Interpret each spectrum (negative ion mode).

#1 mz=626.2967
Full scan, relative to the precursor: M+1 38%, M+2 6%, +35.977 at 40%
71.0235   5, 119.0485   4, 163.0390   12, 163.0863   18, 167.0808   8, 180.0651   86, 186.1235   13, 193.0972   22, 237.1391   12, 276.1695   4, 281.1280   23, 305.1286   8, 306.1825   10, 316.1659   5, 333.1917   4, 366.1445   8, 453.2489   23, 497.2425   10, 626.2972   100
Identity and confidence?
Ion formula probably C35H40N5O6-. Estimated probability 0.79. tR 5.9 min. CE 30.

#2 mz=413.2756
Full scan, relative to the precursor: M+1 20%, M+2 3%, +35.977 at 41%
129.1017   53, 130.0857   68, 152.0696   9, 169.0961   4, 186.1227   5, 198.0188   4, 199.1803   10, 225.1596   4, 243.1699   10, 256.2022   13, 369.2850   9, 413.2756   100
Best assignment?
Mass differences fit CO2 to 369.2850. Main product ions: 243.1699 C12H23N2O3-, 130.0857 C6H12NO2-, 129.1017 C6H13N2O-. C20H37N4O5-; most likely C20H38N4O5 as [M-H]-. No structure assigned. Estimated probability 0.79. tR 5.8 min. CE 30.

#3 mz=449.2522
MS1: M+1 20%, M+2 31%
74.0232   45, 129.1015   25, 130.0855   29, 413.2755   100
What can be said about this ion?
Mass differences fit HCl to 413.2755. C20H38ClN4O5-; most likely C20H38N4O5 as [M+Cl]-. No structure assigned. This ion alone may not settle the call. Estimated probability 0.73. tR 5.8 min. CE 30.

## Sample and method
Organism: Homo sapiens
MS platform: Thermo Q Exactive Plus Orbitrap
Material: jejunum lumen supernatant
Time: time point 3
Method: HILIC, negative mode
This injection: factor: Time point 3
Dataset: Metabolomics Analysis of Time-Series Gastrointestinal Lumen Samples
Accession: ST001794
